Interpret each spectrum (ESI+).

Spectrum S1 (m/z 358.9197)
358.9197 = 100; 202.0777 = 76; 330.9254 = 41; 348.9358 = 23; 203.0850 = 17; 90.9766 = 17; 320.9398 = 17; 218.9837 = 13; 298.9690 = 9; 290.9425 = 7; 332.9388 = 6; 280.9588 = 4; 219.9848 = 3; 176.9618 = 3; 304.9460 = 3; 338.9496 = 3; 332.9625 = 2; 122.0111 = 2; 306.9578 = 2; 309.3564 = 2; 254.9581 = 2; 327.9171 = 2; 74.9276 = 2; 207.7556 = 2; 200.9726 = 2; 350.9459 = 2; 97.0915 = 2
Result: Reads as inorganic or metal-containing ion. (p = 0.65). RT = 0.5 min

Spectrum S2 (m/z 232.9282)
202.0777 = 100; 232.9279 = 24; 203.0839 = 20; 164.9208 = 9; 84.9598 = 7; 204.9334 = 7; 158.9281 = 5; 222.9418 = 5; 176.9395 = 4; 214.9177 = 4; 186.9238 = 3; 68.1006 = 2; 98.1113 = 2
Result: Reads as inorganic or metal-containing ion. This scan alone may not settle the call. (p = 0.78). RT = 0.5 min

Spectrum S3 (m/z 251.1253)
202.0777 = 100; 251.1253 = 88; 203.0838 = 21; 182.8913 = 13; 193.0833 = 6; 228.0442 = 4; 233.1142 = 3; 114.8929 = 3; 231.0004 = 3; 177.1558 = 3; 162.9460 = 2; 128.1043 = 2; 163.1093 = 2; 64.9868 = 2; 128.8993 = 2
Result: Best ion formula, uncertain: C12H20NaO4+. This spectrum alone may not be enough to confirm it. RT = 0.5 min

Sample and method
Listed for the study as a whole: Synechococcus, environmental samples
Mass spectrometer: Orbitrap Exploris 480
Preparation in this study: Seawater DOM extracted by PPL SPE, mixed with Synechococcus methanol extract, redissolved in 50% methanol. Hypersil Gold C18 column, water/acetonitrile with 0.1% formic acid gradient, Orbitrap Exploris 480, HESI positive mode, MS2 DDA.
Sample: method: Pos mode, MS2, Orbitrap Exploris 480, C18; material: DOM extract with low algal extract (5 ug)
Study: DOM Interlab Ring Trial LCMS - Lab 26
